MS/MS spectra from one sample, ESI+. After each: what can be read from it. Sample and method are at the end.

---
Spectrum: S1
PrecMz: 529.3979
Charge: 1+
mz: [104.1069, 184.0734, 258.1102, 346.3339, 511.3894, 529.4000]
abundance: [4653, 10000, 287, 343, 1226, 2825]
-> Precursor loses H2O to 511.3894. Candidate ion formulas, none certain: C32H53N2O4+, score 0.79. The first would be C32H52N2O4 as [M+H]+. Under C32H53N2O4+: fragments: 511.3894 C32H51N2O3+, 104.1069 C5H14NO+. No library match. Eluted at 7.7 min.

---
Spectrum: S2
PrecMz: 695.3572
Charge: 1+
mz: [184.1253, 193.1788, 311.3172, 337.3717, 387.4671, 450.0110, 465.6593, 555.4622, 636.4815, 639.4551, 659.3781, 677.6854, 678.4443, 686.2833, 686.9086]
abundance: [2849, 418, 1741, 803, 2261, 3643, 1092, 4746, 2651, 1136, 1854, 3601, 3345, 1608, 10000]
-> Ion formula probably C35H57N2O8P2+. This ion alone may not settle the call. Some main peaks are unassigned, so the spectrum may be mixed. Eluted at 8.0 min.

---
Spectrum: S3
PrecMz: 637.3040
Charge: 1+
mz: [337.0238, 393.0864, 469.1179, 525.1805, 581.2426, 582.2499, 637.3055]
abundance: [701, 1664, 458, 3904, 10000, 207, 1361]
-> Ion formula probably C33H51O8P2+. This ion alone may not settle the call. Eluted at 8.0 min.
Peak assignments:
337.0238 C11H15O8P2+
393.0864 C15H23O8P2+
469.1179 C21H27O8P2+
525.1805 C25H35O8P2+
581.2426 C29H43O8P2+ loss of C4H8
637.3055 precursor

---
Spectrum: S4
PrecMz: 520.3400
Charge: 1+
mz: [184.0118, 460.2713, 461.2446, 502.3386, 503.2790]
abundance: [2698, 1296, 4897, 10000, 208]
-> Ion formula C26H51NO7P+; adduct and structure open. This scan alone may not settle the call. Some main peaks are unassigned, so the spectrum may be mixed. Eluted at 7.4 min.

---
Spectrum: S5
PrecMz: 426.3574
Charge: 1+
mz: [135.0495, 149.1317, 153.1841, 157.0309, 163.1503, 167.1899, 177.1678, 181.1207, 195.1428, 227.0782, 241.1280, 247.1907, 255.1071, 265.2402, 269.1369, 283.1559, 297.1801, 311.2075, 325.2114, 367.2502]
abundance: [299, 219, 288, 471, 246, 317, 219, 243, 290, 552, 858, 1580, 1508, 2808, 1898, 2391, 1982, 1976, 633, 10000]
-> Ion formula probably C25H48NO4+. This scan alone may not settle the call. Some main peaks are unassigned, so the spectrum may be mixed. Eluted at 7.5 min.

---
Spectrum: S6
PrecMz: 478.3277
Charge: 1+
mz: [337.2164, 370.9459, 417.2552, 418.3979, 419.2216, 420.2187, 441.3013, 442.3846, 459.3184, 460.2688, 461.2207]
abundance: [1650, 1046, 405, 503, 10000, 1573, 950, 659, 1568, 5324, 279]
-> Ion formula C24H49NO6P+; adduct and structure open. This scan alone may not settle the call. Eluted at 7.4 min.

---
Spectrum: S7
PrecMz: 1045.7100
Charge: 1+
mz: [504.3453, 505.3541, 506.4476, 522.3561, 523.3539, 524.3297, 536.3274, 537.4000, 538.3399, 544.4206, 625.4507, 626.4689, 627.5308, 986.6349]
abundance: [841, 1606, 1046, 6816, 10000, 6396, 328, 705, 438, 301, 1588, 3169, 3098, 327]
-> Ion formula C52H105N2O14P2+; adduct and structure open. The selected precursor is its M+2 isotope peak. Eluted at 7.9 min.

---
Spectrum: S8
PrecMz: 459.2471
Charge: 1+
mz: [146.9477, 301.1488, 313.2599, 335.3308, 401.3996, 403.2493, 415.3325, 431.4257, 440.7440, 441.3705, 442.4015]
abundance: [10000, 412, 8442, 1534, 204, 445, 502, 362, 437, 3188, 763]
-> Ion formula probably C21H41NaO7P+. This scan alone may not settle the call. Eluted at 7.4 min.

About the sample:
Mass spectrometer: LTQ Velos ETD
Sample: run type: pooled QC; method: LC-MS/MS lipidomics positive mode
Study: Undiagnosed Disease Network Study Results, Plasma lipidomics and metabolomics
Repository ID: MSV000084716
